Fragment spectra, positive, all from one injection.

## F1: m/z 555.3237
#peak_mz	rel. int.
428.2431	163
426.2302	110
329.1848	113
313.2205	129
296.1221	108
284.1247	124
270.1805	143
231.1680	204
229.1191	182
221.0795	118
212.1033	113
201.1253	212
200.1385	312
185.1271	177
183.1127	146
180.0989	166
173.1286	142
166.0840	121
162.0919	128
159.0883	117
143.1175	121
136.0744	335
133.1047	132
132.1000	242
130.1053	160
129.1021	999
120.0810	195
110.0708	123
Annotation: By mass alone: 120.0810 C8H10N+. Eluted at 4.8 min.

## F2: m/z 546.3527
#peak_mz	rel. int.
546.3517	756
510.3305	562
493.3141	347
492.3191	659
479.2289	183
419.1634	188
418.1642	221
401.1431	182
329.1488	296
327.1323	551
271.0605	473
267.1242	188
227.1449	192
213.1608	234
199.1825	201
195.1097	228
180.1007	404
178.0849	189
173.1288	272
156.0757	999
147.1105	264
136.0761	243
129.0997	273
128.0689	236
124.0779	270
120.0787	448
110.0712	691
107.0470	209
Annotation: [M+H]+ of C30H47N3O6; a weak lead is His-CA, CC(CCC(=O)NC(Cc1cnc[nH]1)C(=O)O)C1CCC2C3C(O)CC4CC(O)CCC4(C)C3CC(O)C12C or something close to it. This scan alone may not settle the call. Eluted at 4.8 min.
Peak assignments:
110.0712 C5H8N3+
120.0787 C8H10N+
128.0689 C6H10NO2+
136.0761 C8H10NO+
156.0757 C6H10N3O2+
173.1288 C8H17N2O2+
178.0849 C10H12NO2+
180.1007 C10H14NO2+
271.0605 C15H11O5+
329.1488 C18H21N2O4+
492.3191 C30H42N3O3+ (loss of 3 H2O)
510.3305 C30H44N3O4+ (loss of 2 H2O)
546.3517 C30H48N3O6+ precursor
Structure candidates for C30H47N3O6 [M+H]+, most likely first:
His-CA, CC(CCC(=O)NC(Cc1cnc[nH]1)C(=O)O)C1CCC2C3C(O)CC4CC(O)CCC4(C)C3CC(O)C12C 0.12
CC(CCC(=O)c1ncc(CC(N)C(=O)O)[nH]1)C1CCC2C3C(O)CC4CC(O)CCC4(C)C3CC(O)C12C 0.12
none of these 0.76

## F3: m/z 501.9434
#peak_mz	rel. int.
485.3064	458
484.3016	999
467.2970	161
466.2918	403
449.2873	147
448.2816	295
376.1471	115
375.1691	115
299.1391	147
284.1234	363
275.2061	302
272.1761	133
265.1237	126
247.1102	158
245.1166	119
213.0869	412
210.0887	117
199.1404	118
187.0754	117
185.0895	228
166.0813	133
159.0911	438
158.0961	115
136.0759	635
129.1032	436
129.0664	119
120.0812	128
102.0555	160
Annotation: By mass alone: 129.1032 C6H13N2O+, 102.0555 C4H8NO2+. Eluted at 4.8 min.

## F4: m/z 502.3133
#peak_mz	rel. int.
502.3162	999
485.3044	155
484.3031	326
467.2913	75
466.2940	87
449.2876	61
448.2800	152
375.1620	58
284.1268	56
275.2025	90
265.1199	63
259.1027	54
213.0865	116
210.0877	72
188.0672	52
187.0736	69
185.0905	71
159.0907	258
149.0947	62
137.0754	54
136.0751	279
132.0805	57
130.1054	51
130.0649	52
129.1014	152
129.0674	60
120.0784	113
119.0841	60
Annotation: Neutral losses: H2O to 484.3031, 2 H2O to 466.2940, 3 H2O to 448.2800. Tentative formulas, best first: C24H44N3O8+ 0.24. Eluted at 4.8 min.

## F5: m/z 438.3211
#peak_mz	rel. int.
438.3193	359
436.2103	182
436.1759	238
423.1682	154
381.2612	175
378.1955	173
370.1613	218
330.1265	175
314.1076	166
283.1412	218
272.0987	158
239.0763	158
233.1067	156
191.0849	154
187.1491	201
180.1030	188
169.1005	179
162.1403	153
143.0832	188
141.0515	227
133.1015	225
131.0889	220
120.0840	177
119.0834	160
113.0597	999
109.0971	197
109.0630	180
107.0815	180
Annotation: Best ion formula, uncertain: C25H44NO5+. Some main peaks are unassigned, so the spectrum may be mixed. Eluted at 5.0 min.

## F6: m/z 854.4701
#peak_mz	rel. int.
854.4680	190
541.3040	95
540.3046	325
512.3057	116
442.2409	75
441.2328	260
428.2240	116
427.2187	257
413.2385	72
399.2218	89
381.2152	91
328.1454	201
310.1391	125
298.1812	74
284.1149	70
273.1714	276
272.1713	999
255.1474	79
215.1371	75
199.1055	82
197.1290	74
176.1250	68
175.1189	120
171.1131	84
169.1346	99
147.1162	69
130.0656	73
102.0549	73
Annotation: By mass alone: 169.1346 C9H17N2O+, 102.0549 C4H8NO2+. Eluted at 5.1 min.

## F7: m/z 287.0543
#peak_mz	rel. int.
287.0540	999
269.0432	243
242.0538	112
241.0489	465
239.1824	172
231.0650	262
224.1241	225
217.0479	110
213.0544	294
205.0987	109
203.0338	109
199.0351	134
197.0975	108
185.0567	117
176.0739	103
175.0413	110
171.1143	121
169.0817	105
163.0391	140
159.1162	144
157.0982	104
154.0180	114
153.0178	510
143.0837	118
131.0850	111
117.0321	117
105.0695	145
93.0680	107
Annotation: Composition C15H11O6+; not identified further. Eluted at 5.1 min.

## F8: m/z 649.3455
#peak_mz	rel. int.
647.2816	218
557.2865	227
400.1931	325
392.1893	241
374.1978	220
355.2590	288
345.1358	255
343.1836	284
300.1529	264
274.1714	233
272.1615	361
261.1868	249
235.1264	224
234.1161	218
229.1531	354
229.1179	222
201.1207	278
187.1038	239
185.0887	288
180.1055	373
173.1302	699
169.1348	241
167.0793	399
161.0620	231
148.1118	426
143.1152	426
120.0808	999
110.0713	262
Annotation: By mass alone: 169.1348 C9H17N2O+, 120.0808 C8H10N+. Eluted at 5.2 min.

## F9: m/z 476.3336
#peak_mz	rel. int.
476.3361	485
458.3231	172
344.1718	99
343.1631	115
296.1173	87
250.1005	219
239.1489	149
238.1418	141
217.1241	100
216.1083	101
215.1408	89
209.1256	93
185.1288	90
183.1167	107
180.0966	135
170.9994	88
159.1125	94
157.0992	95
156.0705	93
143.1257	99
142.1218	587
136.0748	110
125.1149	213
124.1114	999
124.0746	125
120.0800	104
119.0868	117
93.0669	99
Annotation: Best ion formula, uncertain: C28H46NO5+. This scan alone may not settle the call. Eluted at 5.3 min.
Peak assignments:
119.0868 C9H11+
120.0800 C8H10N+
124.0746 C7H10NO+
124.1114 C8H14N+
136.0748 C8H10NO+
142.1218 C8H16NO+
157.0992 C12H13+
183.1167 C14H15+
215.1408 C15H19O+
238.1418 C13H20NO3+
458.3231 C28H44NO4+ (loss of H2O)
476.3361 C28H46NO5+ precursor

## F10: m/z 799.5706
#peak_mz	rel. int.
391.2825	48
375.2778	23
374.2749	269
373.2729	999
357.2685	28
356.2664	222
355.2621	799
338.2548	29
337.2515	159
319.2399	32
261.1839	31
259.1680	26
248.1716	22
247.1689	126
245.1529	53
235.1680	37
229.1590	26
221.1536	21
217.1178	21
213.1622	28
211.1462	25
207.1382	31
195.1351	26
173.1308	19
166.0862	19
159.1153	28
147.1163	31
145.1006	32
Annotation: Best ion formula, uncertain: C48H79O9+. Another ion of the same compound would help confirm this. Eluted at 5.5 min.
Peak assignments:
245.1529 C16H21O2+
247.1689 C16H23O2+
337.2515 C24H33O+
355.2621 C24H35O2+
373.2729 C24H37O3+
391.2825 C24H39O4+

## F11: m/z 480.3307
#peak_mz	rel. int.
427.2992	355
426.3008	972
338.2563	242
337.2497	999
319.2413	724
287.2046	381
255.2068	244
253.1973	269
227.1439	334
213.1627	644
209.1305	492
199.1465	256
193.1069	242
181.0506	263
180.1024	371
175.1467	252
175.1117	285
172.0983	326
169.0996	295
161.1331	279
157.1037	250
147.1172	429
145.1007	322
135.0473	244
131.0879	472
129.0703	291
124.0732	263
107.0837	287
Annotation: [M+H]+ of C27H45NO6; probably Ala-CA, CC(NC(=O)CCC(C)C1CCC2C3C(O)CC4CC(O)CCC4(C)C3CC(O)C12C)C(=O)O or a near isomer. Likely class: Steroids and steroid derivatives. Eluted at 5.6 min.
Peak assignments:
107.0837 C8H11+
129.0703 C10H9+
145.1007 C11H13+
147.1172 C11H15+
161.1331 C12H17+
169.0996 C13H13+
175.1117 C12H15O+
175.1467 C13H19+
180.1024 C10H14NO2+
181.0506 C9H9O4+
193.1069 C8H17O5+
199.1465 C15H19+
209.1305 C16H17+
213.1627 C16H21+
227.1439 C16H19O+
319.2413 C24H31+
337.2497 C24H33O+
338.2563 C16H36NO6+
426.3008 C27H40NO3+ (loss of 3 H2O)
Structure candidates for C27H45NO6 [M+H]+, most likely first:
Ala-CA, CC(NC(=O)CCC(C)C1CCC2C3C(O)CC4CC(O)CCC4(C)C3CC(O)C12C)C(=O)O 0.14
Cholylsarcosine, CC(CCC(=O)N(C)CC(=O)O)C1CCC2C3C(O)CC4CC(O)CCC4(C)C3CC(O)C12C 0.07
CC(NC(=O)CCC(C)C1C(O)CC2C3C(O)CC4CC(O)CCC4(C)C3CCC21C)C(=O)O (in silico) 0.06
CC(CCC(=O)NCCC(=O)O)C1CCC2C3C(O)CC4CC(O)CCC4(C)C3CC(O)C12C 0.04
none of these 0.69

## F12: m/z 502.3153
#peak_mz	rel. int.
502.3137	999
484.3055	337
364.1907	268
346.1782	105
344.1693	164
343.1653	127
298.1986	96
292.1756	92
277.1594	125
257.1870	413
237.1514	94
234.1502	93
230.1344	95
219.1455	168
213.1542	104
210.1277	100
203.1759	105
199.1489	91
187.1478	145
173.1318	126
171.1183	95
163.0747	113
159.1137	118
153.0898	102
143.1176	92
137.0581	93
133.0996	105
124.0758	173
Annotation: Best ion formula, uncertain: C29H44NO6+. This scan alone may not settle the call. Eluted at 5.7 min.
Peak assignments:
124.0758 C7H10NO+
133.0996 C10H13+
137.0581 C8H9O2+
153.0898 C9H13O2+
163.0747 C10H11O2+
173.1318 C13H17+
187.1478 C14H19+
199.1489 C15H19+
210.1277 C15H16N+
234.1502 C14H20NO2+
257.1870 C18H25O+
292.1756 C13H26NO6+
298.1986 C16H28NO4+
484.3055 C29H42NO5+ (loss of H2O)
502.3137 C29H44NO6+ precursor

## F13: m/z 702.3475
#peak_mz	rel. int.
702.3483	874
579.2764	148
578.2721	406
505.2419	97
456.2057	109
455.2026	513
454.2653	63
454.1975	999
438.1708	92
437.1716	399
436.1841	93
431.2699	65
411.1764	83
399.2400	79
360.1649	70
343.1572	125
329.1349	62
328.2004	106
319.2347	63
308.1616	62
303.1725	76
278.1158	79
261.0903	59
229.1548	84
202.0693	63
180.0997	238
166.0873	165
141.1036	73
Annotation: By mass alone: 141.1036 C7H13N2O+. Tentative formulas, best first: C28H48N9O12+ 0.15. Eluted at 5.7 min.

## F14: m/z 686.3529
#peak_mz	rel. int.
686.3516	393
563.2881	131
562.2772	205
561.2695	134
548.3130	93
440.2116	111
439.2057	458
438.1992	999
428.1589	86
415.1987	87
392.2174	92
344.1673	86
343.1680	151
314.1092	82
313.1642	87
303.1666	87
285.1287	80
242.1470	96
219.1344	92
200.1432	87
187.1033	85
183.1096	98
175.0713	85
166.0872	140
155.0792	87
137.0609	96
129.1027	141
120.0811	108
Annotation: By mass alone: 120.0811 C8H10N+. Eluted at 5.7 min.

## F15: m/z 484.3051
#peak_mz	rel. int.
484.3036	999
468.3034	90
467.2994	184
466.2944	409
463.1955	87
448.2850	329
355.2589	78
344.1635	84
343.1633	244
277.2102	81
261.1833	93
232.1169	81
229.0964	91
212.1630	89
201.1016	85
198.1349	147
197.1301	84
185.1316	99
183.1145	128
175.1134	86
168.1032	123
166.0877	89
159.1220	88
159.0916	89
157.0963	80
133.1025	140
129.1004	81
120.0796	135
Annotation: Best ion formula, uncertain: C29H42NO5+. This scan alone may not settle the call. Eluted at 5.8 min.
Peak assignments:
120.0796 C8H10N+
133.1025 C10H13+
168.1032 C9H14NO2+
183.1145 C14H15+
185.1316 C14H17+
197.1301 C15H17+
212.1630 C12H22NO2+
232.1169 C10H18NO5+
261.1833 C17H25O2+
355.2589 C24H35O2+
448.2850 C29H38NO3+ (loss of 2 H2O)
466.2944 C29H40NO4+ (loss of H2O)
484.3036 C29H42NO5+ precursor

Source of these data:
The study covers: Homo sapiens, Rattus norvegicus
Instrument: maXis
Preparation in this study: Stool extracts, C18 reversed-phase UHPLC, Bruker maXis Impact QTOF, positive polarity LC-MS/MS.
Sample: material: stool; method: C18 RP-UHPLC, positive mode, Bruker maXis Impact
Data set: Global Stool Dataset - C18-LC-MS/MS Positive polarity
Tags: Stool
Repository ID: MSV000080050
